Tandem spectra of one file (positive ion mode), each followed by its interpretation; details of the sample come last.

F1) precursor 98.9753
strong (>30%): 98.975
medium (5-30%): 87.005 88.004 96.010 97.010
Ion formula probably H3O4S+. May be an in-source fragment. Elutes at 879 s.

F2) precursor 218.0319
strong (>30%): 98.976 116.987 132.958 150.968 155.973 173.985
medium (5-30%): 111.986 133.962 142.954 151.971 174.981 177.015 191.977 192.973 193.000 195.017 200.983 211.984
Reads as inorganic or metal-containing ion. This scan alone may not settle the call. Elutes at 899 s.

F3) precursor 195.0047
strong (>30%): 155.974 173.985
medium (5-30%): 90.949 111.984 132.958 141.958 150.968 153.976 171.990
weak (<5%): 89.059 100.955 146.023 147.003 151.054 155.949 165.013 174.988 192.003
Reads as inorganic or metal-containing ion. Elutes at 900 s.

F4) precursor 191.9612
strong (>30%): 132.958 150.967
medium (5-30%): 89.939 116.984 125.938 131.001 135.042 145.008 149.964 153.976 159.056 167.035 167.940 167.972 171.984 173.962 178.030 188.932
Ion formula probably C6H4Cl2NO2+. Some main peaks are unassigned, so the spectrum may be mixed. Elutes at 899 s.

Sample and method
Sample origin: Mus musculus
MS platform: maXis
Health: autism spectrum disorder model
Project: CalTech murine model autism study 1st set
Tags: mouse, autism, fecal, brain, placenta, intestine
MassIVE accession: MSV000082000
